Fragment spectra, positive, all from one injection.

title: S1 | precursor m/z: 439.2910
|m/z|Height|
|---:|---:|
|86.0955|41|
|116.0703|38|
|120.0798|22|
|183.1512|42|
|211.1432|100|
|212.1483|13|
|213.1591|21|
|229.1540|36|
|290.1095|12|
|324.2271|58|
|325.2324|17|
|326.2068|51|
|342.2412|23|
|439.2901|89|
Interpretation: Ion C22H39N4O5+, likely [M+H]+ of C22H38N4O5; structure open. Likely class: Polypeptides. Confidence 0.90. Observed at 2.7 min.
Assigned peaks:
86.0955 C5H12N+
116.0703 C5H10NO2+
120.0798 C8H10N+
211.1432 C11H19N2O2+
213.1591 C11H21N2O2+
229.1540 C11H21N2O3+
324.2271 C17H30N3O3+ (loss of C5H9NO2)
326.2068 C16H28N3O4+ (loss of C6H11NO)
439.2901 C22H39N4O5+ precursor

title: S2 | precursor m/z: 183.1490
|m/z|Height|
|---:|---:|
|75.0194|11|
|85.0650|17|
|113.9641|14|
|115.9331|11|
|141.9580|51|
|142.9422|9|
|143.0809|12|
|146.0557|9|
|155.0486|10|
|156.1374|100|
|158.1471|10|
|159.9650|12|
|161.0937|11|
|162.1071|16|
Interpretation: Ion C10H19N2O+, likely [M+H]+ of C10H18N2O; structure open. Some main peaks are unassigned, so the spectrum may be mixed. Observed at 2.8 min.

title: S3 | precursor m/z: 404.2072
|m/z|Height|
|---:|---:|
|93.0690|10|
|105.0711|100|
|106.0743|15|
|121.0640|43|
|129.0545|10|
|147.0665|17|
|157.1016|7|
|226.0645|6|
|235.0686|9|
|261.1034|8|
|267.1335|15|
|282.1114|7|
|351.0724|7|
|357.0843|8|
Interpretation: Tentative composition C23H26N5O2+. A better scan would help confirm this. Observed at 3.6 min.

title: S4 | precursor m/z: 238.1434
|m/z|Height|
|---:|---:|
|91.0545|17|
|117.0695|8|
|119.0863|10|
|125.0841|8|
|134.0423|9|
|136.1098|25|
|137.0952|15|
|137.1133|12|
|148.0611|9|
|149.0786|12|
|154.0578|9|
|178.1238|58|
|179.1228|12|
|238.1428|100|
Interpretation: Ion C13H20NO3+, likely [M+H]+ of C13H19NO3; structure open. Observed at 3.4 min.

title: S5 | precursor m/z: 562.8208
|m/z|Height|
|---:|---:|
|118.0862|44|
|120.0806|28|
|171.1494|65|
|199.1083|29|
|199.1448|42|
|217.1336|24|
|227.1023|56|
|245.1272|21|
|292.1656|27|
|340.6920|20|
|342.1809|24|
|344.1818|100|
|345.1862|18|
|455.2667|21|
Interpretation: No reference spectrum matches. No confident formula. Small ions: 120.0806 C8H10N+, 118.0862 C5H12NO2+. Possible markers: 120.0806 (phenylalanine immonium). Observed at 2.8 min.

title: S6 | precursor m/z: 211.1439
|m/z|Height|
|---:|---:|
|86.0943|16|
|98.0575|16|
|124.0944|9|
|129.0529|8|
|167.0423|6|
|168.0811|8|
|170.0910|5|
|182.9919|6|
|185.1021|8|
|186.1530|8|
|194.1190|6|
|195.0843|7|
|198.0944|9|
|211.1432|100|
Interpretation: Ion C11H19N2O2+, likely [M+H]+ of C11H18N2O2; structure open. Observed at 2.9 min.

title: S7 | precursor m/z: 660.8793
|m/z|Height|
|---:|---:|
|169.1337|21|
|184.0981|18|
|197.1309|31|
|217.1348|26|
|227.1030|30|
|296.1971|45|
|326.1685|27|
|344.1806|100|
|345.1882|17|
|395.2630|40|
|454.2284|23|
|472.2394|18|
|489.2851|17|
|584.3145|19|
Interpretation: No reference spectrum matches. No confident formula. Observed at 2.9 min.

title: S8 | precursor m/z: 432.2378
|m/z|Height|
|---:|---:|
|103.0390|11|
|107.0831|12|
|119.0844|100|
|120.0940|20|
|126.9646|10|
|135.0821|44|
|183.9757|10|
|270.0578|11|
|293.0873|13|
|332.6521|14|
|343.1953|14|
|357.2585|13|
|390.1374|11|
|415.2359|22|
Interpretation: Tentative composition C24H34NO6+. Confidence 0.82. Observed at 4.0 min.
Assigned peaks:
103.0390 C4H7O3+
119.0844 C9H11+
120.0940 C9H12+•
293.0873 C14H15NO6+•
415.2359 C24H33NO5+•

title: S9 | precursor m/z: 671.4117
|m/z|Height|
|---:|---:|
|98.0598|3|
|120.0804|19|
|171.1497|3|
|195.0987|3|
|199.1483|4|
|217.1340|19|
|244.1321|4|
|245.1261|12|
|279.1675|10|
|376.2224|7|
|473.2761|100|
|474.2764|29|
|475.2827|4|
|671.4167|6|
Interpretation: Tentatively CC(C)CC(NC(=O)C(Cc1ccccc1)NC(=O)C1CCCN1C(=O)C1CCCN1C(=O)C(NC(=O)C(N)C(C)C)C(C)C)C(=O)O or a related isomer (C35H54N6O7, [M+H]+). Likely class: Polypeptides. Confidence 0.55. Observed at 2.9 min.
Assigned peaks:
120.0804 C8H10N+
217.1340 C13H17N2O+
376.2224 C20H30N3O4+
473.2761 C25H37N4O5+ (loss of C10H18N2O2)
671.4167 C35H55N6O7+ precursor
Structure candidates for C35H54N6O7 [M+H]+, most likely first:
CC(C)CC(NC(=O)C(Cc1ccccc1)NC(=O)C1CCCN1C(=O)C1CCCN1C(=O)C(NC(=O)C(N)C(C)C)C(C)C)C(=O)O: 0.55
CCC(C)C(NC(=O)C(Cc1ccccc1)NC(=O)C1CCCN1C(=O)C1CCCN1C(=O)C(NC(=O)C(N)C(C)C)C(C)C)C(=O)O (in silico): 0.05
other: 0.40

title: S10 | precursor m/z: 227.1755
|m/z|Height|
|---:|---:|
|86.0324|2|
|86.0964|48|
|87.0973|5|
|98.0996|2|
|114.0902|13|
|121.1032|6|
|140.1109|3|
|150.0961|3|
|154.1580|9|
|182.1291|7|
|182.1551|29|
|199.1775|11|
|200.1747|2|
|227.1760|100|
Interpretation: Ion C12H23N2O2+, likely [M+H]+ of C12H22N2O2; structure open. Likely class: Carboxylic acids and derivatives. A better scan would help confirm this. Confidence 0.71. Observed at 2.8 min.
Assigned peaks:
86.0964 C5H12N+ (loss of C7H11NO2)
114.0902 C6H12NO+ (loss of C6H11NO)
154.1580 C10H20N+ (loss of C2H3NO2)
227.1760 C12H23N2O2+ precursor
Structure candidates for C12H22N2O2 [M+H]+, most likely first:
Cyclo(L-leucyl-leucyl), CC(C)CC1NC(=O)C(CC(C)C)NC1=O: 0.40
Cyclo-(Leu-Ile), CCC(C)C1N=C(O)C(CC(C)C)N=C1O: 0.09
cyclo(L-isoleucyl-isoleucyl), CCC(C)C1NC(=O)C(C(C)CC)NC1=O: 0.05
other: 0.46

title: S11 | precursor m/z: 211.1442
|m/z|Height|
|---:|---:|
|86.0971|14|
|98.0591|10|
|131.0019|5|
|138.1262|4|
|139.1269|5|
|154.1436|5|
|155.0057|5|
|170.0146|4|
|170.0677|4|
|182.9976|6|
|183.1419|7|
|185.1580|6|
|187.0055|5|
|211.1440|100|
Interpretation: Ion C11H19N2O2+, likely [M+H]+ of C11H18N2O2; structure open. Observed at 3.9 min.

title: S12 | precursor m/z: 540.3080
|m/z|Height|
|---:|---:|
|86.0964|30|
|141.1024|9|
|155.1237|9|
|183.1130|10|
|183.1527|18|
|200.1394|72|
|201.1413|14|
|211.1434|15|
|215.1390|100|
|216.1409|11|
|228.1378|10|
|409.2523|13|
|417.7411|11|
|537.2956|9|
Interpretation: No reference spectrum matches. No confident formula. Small ions: 86.0964 C5H12N+. Possible markers: 86.0964 (leucine or isoleucine immonium). Observed at 2.6 min.

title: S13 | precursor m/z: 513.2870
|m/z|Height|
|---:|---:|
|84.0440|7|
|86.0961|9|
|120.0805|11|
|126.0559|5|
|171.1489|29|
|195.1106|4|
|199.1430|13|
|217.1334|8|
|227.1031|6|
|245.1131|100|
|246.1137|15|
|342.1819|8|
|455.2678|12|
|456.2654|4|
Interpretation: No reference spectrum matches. No confident formula. Small ions: 120.0805 C8H10N+, 86.0961 C5H12N+, 84.0440 C4H6NO+. Observed at 2.7 min.

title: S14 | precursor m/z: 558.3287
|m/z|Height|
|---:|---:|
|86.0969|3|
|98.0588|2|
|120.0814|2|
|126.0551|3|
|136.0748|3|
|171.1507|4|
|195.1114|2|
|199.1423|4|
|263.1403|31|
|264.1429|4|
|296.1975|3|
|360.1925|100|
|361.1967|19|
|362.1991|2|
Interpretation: [M+H]+ of C29H43N5O6; probably CC(C)C(N)C(=O)NC(C(=O)N1CCCC1C(=O)N1CCCC1C(=O)NC(Cc1ccccc1)C(=O)O)C(C)C or a near isomer. Likely class: Polypeptides. Confidence 0.78. Observed at 2.6 min.
Assigned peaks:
360.1925 C19H26N3O4+ (loss of C10H18N2O2)
Structure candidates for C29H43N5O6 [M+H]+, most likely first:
CC(C)C(N)C(=O)NC(C(=O)N1CCCC1C(=O)N1CCCC1C(=O)NC(Cc1ccccc1)C(=O)O)C(C)C: 0.78
other: 0.22

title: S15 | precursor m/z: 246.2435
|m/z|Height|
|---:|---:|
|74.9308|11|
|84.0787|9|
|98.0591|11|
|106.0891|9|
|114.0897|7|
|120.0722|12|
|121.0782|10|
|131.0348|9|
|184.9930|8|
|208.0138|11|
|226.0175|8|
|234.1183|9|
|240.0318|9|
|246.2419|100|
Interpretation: Composition C14H32NO2+; not identified further. A better scan would help confirm this. Observed at 3.0 min.

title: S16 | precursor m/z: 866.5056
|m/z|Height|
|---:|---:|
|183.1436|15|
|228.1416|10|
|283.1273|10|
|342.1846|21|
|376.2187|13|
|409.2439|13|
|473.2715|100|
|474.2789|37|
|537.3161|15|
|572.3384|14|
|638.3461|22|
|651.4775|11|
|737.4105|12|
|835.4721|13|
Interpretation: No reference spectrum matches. No confident formula. Observed at 3.0 min.

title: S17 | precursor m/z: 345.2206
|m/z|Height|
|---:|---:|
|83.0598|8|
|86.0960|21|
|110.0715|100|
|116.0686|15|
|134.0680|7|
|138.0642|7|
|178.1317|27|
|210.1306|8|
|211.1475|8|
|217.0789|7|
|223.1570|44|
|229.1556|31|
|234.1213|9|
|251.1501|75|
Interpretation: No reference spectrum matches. No confident formula. Small ions: 86.0960 C5H12N+, 83.0598 C4H7N2+. Possible markers: 86.0960 (leucine or isoleucine immonium). Observed at 2.7 min.

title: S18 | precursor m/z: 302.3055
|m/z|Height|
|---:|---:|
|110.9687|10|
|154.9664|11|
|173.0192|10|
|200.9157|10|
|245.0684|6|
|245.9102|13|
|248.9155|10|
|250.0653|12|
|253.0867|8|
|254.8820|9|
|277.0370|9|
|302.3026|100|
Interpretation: Tentative composition C18H40NO2+. Observed at 3.9 min.

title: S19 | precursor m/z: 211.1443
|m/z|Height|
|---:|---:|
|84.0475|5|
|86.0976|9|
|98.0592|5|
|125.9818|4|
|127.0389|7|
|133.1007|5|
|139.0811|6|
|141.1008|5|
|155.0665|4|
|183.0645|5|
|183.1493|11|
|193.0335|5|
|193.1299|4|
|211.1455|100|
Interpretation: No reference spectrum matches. No confident formula. Precursor loses CO to 183.1493. Small ions: 133.1007 C10H13+. Observed at 3.2 min.

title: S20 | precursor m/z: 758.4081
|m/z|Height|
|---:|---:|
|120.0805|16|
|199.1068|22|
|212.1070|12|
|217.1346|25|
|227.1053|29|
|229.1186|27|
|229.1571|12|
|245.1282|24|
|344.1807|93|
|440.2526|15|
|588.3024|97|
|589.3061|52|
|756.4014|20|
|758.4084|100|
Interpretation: Ion C37H56N7O10+, likely [M+H]+ of C37H55N7O10; structure open. A better scan would help confirm this. Confidence 0.72. Observed at 2.7 min.
Assigned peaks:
120.0805 C8H10N+
199.1068 C9H15N2O3+
212.1070 C14H14NO+
217.1346 C13H17N2O+
227.1053 C15H15O2+
229.1571 C16H21O+
245.1282 C14H17N2O2+

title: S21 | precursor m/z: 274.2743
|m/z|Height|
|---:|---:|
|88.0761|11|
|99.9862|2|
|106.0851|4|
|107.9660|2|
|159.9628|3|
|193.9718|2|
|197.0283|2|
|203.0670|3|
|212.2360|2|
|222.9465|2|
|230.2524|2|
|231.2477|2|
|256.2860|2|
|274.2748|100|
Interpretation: Composition C16H36NO2+; not identified further. Observed at 3.4 min.

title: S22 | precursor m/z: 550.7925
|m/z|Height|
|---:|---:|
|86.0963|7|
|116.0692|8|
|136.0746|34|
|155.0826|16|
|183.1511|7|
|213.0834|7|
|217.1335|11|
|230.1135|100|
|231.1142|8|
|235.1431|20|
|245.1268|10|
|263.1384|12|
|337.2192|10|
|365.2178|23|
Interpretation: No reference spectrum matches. No confident formula. Small ions: 116.0692 C5H10NO2+, 86.0963 C5H12N+. Observed at 2.7 min.

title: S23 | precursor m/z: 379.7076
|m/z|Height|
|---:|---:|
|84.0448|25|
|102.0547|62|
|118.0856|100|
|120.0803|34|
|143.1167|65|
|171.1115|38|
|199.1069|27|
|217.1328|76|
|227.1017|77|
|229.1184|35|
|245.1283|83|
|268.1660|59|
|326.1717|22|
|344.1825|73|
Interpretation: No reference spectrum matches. No confident formula. Small ions: 120.0803 C8H10N+, 118.0856 C5H12NO2+, 102.0547 C4H8NO2+, 84.0448 C4H6NO+. Possible markers: 120.0803 (phenylalanine immonium), 84.0448 (glutamate or glutamine fragment). Observed at 2.7 min.

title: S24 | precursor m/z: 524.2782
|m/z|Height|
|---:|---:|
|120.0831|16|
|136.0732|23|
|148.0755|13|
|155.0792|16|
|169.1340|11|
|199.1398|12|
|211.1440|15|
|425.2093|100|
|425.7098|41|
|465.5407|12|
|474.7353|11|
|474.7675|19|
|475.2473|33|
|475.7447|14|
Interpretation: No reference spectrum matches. No confident formula. Small ions: 169.1340 C9H17N2O+. Observed at 2.8 min.

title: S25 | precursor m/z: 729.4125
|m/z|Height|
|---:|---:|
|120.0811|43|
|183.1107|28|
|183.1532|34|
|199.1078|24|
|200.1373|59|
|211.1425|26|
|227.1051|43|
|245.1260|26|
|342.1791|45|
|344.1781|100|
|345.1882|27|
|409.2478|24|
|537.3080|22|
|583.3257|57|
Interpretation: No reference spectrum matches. No confident formula. Small ions: 120.0811 C8H10N+. Possible markers: 120.0811 (phenylalanine immonium). Observed at 3.0 min.

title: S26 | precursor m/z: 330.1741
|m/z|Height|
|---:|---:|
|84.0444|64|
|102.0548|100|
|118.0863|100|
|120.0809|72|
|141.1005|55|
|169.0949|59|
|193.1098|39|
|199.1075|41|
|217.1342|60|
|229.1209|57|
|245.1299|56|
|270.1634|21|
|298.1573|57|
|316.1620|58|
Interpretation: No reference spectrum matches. No confident formula. Small ions: 120.0809 C8H10N+, 118.0863 C5H12NO2+, 102.0548 C4H8NO2+, 84.0444 C4H6NO+. Possible markers: 120.0809 (phenylalanine immonium), 84.0444 (glutamate or glutamine fragment). Observed at 2.6 min.

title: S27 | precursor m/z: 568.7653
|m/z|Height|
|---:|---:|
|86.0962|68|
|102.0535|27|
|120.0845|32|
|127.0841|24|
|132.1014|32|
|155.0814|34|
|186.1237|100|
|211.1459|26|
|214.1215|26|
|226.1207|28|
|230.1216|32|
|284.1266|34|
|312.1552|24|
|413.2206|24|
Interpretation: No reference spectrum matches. No confident formula. Small ions: 102.0535 C4H8NO2+, 86.0962 C5H12N+. Possible markers: 86.0962 (leucine or isoleucine immonium). Observed at 2.7 min.

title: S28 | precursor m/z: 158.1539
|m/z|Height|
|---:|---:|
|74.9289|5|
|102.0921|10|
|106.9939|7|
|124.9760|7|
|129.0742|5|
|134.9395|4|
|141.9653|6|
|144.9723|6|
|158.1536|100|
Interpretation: Ion C9H20NO+, likely [M+H]+ of C9H19NO; structure open. Observed at 3.4 min.

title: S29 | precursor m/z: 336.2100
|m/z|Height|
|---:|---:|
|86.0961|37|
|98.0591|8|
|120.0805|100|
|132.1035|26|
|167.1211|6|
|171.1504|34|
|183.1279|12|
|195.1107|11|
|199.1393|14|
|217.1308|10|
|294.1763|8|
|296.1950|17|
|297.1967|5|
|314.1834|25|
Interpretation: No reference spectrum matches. No confident formula. Small ions: 120.0805 C8H10N+, 86.0961 C5H12N+. Possible markers: 120.0805 (phenylalanine immonium), 86.0961 (leucine or isoleucine immonium). Observed at 2.8 min.

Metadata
Species named by the depositors: Homo sapiens
MS platform: maXis
Preparation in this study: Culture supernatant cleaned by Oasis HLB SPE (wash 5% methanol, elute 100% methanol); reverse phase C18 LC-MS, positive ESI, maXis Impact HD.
Strain: Staphylococcus epidermidis NIHLM001
Material: culture supernatant
Extract: SPE, 100% methanol elution
Medium: brain heart infusion broth
Method: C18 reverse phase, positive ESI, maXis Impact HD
Setting: aerobic
Title: HMP cultures full set
MassIVE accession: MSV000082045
